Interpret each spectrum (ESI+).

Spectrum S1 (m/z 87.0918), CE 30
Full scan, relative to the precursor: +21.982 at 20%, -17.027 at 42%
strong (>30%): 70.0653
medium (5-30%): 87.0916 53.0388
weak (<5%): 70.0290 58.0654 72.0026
Likely formula C4H10N2 ([M+H]+, ion C4H11N2+). This scan alone may not settle the call. RT = 7.4 min.
Possible structures for C4H10N2 [M+H]+ (probability): 0.12 2-methylcyclopropane-1,1-diamine, CC1CC1(N)N | 0.06 3-iminobutan-2-amine, CC(=N)C(C)N | 0.05 1-imino-2-methylpropan-2-amine, CC(C)(N)C=N | 0.77 none of these

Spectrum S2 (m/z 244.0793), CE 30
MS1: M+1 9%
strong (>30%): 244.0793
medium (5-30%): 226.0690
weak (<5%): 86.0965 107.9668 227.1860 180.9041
Peaks explained: 226.0690 C8H13NNaO5+, 86.0965 C5H12N+. Best ion formula, uncertain: C8H15NNaO6+. RT = 7.4 min

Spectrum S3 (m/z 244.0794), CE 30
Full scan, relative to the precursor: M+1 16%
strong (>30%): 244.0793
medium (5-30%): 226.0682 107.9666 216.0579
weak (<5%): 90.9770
Ion formula C8H15NNaO6+; adduct and structure open. This scan alone may not settle the call. RT = 7.5 min

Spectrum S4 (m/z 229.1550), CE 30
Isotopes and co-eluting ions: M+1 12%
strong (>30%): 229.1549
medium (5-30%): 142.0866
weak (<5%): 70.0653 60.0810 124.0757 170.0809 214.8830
Tentatively Tmap, CC(C(=O)N1CCCC1C(=O)[O-])[N+](C)(C)C (C11H21N2O3, [M]+). RT = 7.5 min.
Possible structures for C11H20N2O3 [M]+ (probability): 0.70 Tmap, CC(C(=O)N1CCCC1C(=O)[O-])[N+](C)(C)C | 0.30 none of these

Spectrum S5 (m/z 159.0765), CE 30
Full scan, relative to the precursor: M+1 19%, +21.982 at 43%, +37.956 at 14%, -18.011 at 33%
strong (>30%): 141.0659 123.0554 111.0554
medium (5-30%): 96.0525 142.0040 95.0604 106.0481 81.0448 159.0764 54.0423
[M+H]+ of C6H10N2O3, probably 1-(1H-imidazol-4-yl)propane-1,2,3-triol, OCC(O)C(O)c1c[nH]cn1. RT = 7.4 min.
Possible structures for C6H10N2O3 [M+H]+ (probability): 0.75 1-(1H-imidazol-4-yl)propane-1,2,3-triol, OCC(O)C(O)c1c[nH]cn1 | 0.25 none of these

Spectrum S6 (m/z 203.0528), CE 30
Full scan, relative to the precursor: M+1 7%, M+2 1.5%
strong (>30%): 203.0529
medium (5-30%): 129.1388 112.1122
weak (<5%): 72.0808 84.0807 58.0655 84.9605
Best ion formula, uncertain: C6H12NaO6+. This scan alone may not settle the call. RT = 7.5 min

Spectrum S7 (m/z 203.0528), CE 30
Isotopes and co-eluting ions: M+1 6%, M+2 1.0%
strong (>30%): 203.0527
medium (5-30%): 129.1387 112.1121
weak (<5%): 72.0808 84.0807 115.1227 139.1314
Best ion formula, uncertain: C6H12NaO6+. This scan alone may not settle the call. RT = 7.4 min

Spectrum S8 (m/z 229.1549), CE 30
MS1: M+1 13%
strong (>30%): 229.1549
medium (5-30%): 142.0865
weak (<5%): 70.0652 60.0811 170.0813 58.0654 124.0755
[M]+ of C11H21N2O3, probably Tmap, CC(C(=O)N1CCCC1C(=O)[O-])[N+](C)(C)C. RT = 7.3 min.
Possible structures for C11H20N2O3 [M]+ (probability): 0.71 Tmap, CC(C(=O)N1CCCC1C(=O)[O-])[N+](C)(C)C | 0.29 none of these

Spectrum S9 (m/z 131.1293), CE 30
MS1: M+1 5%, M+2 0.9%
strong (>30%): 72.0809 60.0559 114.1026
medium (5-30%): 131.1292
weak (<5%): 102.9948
[M+H]+ of C5H14N4; probably Agmatine, N=C(N)NCCCCN or a near isomer. Class: Organonitrogen compounds. RT = 7.4 min.
Possible structures for C5H14N4 [M+H]+ (probability): 0.47 Agmatine, N=C(N)NCCCCN | 0.53 none of these

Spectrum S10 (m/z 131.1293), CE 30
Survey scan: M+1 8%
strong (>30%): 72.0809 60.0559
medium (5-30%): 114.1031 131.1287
Peaks explained: 114.1031 C5H12N3+, 72.0809 C4H10N+. [M+H]+ of C5H14N4; probably Agmatine, N=C(N)NCCCCN or a near isomer. RT = 7.6 min.
Possible structures for C5H14N4 [M+H]+ (probability): 0.47 Agmatine, N=C(N)NCCCCN | 0.53 none of these

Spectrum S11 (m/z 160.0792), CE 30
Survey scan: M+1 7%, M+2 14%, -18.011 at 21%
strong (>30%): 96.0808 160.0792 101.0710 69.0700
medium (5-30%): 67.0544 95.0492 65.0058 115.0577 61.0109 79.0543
Likely formula C7H13NOS ([M+H]+, ion C7H14NOS+). RT = 7.5 min.
Possible structures for C7H13NOS [M+H]+ (probability): 0.40 6-methylsulfinylhexanenitrile, C[S+]([O-])CCCCCC#N | 0.09 6-(methylthio)hexanenitrile oxide, CSCCCCCC#[N+][O-] | 0.51 none of these

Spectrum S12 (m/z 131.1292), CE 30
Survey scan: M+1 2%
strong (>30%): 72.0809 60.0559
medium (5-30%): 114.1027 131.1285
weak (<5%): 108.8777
[M+H]+ of C5H14N4; probably Agmatine, N=C(N)NCCCCN or a near isomer. RT = 7.5 min.
Possible structures for C5H14N4 [M+H]+ (probability): 0.47 Agmatine, N=C(N)NCCCCN | 0.53 none of these

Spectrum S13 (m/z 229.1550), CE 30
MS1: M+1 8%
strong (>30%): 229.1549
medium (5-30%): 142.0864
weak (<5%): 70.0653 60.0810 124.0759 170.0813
Peaks explained: 142.0864 C7H12NO2+, 70.0653 C4H8N+, 60.0810 C3H10N+. [M]+ of C11H21N2O3, probably Tmap, CC(C(=O)N1CCCC1C(=O)[O-])[N+](C)(C)C. Class: Carboxylic acids and derivatives. RT = 7.4 min.
Possible structures for C11H20N2O3 [M]+ (probability): 0.70 Tmap, CC(C(=O)N1CCCC1C(=O)[O-])[N+](C)(C)C | 0.30 none of these

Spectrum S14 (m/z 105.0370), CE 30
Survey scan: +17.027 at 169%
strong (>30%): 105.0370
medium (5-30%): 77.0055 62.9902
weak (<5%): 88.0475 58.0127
Likely formula C4H8OS ([M+H]+, ion C4H9OS+). RT = 7.4 min.
Possible structures for C4H8OS [M+H]+ (probability): 0.28 S-Ethyl ethanethioate, CCSC(C)=O | 0.07 tetrahydrothiophene 1-oxide, O=S1CCCC1 | 0.04 3-sulfanylbut-3-en-1-ol, C=C(S)CCO | 0.61 none of these

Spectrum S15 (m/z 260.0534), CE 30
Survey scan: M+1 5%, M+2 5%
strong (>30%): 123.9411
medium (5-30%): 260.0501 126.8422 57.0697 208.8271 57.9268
Reads as inorganic or metal-containing ion. RT = 7.5 min

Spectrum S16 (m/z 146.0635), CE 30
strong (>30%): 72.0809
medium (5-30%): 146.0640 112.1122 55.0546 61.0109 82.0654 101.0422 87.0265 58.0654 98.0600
Tentatively 5-methylsulfinylpentyl nitrile, C[S+]([O-])CCCCC#N or a related isomer (C6H11NOS, [M+H]+). Class: Sulfoxides. The spectrum may be mixed. RT = 7.4 min.
Possible structures for C6H11NOS [M+H]+ (probability): 0.38 5-methylsulfinylpentyl nitrile, C[S+]([O-])CCCCC#N | 0.62 none of these

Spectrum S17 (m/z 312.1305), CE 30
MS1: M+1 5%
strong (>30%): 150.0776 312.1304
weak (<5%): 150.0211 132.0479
Likely formula C12H17N5O5 ([M+H]+, ion C12H18N5O5+). RT = 7.5 min.
Possible structures for C12H17N5O5 [M+H]+ (probability): 0.13 CNc1ncnc2c1ncn2C1OC(CO)C(O)C(O)C1O | 0.87 none of these

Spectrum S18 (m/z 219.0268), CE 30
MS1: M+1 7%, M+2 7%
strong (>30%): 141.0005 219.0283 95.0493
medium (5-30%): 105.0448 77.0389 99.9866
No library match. Formula: undetermined. Fragments with one fitting formula: 95.0493 C6H7O+, 77.0389 C6H5+. RT = 7.5 min

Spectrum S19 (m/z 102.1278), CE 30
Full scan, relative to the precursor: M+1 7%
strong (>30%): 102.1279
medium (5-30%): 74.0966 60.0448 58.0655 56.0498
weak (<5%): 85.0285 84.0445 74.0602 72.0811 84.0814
Tentatively Triethylamine, CCN(CC)CC (C6H15N, [M+H]+). RT = 7.5 min

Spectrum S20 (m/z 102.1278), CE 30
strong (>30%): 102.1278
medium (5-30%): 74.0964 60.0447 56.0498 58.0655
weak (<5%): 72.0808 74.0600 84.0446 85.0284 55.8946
Tentatively Triethylamine, CCN(CC)CC (C6H15N, [M+H]+). RT = 7.4 min

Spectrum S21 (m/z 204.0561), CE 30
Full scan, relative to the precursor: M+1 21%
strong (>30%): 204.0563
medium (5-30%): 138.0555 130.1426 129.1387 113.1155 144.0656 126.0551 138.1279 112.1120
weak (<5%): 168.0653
Best ion formula, uncertain: C6H12NaO6+. What was isolated is the M+1 isotope of that ion. RT = 7.5 min

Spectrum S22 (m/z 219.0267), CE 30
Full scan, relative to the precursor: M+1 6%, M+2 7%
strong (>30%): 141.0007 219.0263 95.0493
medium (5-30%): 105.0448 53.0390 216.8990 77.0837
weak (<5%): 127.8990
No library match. Formula: undetermined. Fragments with one fitting formula: 95.0493 C6H7O+, 53.0390 C4H5+. RT = 7.3 min

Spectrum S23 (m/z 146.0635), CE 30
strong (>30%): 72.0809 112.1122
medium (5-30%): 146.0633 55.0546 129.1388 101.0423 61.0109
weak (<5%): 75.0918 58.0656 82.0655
Likely formula C6H11NOS ([M+H]+, ion C6H12NOS+). The spectrum may be mixed. RT = 7.4 min.
Possible structures for C6H11NOS [M+H]+ (probability): 0.07 2-propan-2-yl-1,3-thiazolidin-4-one, CC(C)C1NC(=O)CS1 | 0.05 6,6-dimethylthiomorpholin-3-one, CC1(C)CNC(=O)CS1 | 0.04 2-propyl-1,3-thiazolidin-4-one, CCCC1NC(=O)CS1 | 0.84 none of these

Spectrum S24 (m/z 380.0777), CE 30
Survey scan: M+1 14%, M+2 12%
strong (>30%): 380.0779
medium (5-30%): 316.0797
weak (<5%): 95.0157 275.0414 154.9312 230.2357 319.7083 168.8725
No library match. Formula: undetermined. RT = 7.4 min

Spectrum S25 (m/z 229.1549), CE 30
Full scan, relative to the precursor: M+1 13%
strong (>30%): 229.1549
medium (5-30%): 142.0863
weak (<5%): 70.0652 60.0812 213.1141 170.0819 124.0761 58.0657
Tentatively Tmap, CC(C(=O)N1CCCC1C(=O)[O-])[N+](C)(C)C (C11H21N2O3, [M]+). RT = 7.5 min.
Possible structures for C11H20N2O3 [M]+ (probability): 0.70 Tmap, CC(C(=O)N1CCCC1C(=O)[O-])[N+](C)(C)C | 0.30 none of these

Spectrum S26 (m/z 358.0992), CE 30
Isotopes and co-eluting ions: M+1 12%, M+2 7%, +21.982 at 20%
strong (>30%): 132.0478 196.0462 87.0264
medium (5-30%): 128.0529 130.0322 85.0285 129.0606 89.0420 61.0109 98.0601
Fragment formulas: 132.0478 C5H10NOS+, 130.0322 C5H8NOS+, 128.0529 C6H10NS+, 89.0420 C4H9S+, 87.0264 C4H7S+, 85.0285 C4H5O2+. Tentatively CS(=O)CCCCC(=NO)SC1OC(CO)C(O)C(O)C1O or a related isomer (C12H23NO7S2, [M+H]+). RT = 7.6 min.
Possible structures for C12H23NO7S2 [M+H]+ (probability): 0.40 CS(=O)CCCCC(=NO)SC1OC(CO)C(O)C(O)C1O | 0.60 none of these

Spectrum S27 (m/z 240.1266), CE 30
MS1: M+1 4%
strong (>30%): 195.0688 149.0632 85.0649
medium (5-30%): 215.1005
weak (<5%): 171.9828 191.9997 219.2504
Best ion formula, uncertain: C9H22NO4S+. RT = 7.5 min

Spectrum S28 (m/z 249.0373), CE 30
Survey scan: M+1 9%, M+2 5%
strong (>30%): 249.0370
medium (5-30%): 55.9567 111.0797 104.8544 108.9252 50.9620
Reads as inorganic or metal-containing ion. RT = 7.4 min

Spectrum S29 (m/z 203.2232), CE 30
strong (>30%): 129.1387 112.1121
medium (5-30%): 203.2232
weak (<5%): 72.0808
Tentatively Spermine, NCCCNCCCCNCCCN (C10H26N4, [M+H]+). The spectrum may be mixed. RT = 7.5 min.
Possible structures for C10H26N4 [M+H]+ (probability): 0.68 Spermine, NCCCNCCCCNCCCN | 0.32 none of these

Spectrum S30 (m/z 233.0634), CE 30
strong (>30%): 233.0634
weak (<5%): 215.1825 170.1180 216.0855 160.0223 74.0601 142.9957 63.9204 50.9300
Ion formula C7H14NaO7+; adduct and structure open. This scan alone may not settle the call. The spectrum may be mixed. RT = 7.5 min

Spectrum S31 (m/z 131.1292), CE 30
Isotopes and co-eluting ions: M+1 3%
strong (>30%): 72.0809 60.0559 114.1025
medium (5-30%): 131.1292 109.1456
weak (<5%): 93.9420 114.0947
Peaks explained: 114.1025 C5H12N3+, 72.0809 C4H10N+. [M+H]+ of C5H14N4; probably Agmatine, N=C(N)NCCCCN or a near isomer. RT = 7.4 min.
Possible structures for C5H14N4 [M+H]+ (probability): 0.47 Agmatine, N=C(N)NCCCCN | 0.53 none of these

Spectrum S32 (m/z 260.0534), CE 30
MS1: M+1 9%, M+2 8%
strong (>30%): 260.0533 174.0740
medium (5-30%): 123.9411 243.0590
Best ion formula, uncertain: C6H15NO8P+. This scan alone may not settle the call. RT = 7.4 min

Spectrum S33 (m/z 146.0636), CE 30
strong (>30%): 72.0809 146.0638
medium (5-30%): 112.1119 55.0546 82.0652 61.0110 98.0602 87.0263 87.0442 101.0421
Tentatively 5-methylsulfinylpentyl nitrile, C[S+]([O-])CCCCC#N or a related isomer (C6H11NOS, [M+H]+). The spectrum may be mixed. RT = 7.5 min.
Possible structures for C6H11NOS [M+H]+ (probability): 0.38 5-methylsulfinylpentyl nitrile, C[S+]([O-])CCCCC#N | 0.62 none of these

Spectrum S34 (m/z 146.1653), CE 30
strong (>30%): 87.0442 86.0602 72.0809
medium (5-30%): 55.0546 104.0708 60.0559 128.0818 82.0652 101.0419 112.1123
Fragment formulas: 72.0809 C4H10N+, 55.0546 C4H7+. Ion formula C7H20N3+; adduct and structure open. The spectrum may be mixed. RT = 7.6 min

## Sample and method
Organism or sample type: Arabidopsis thaliana
Mass spectrometer: Thermo Q Exactive HF hybrid Orbitrap
Sample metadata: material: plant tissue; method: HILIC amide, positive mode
Study: Arabidopsis Nit1 knockout metabolomics
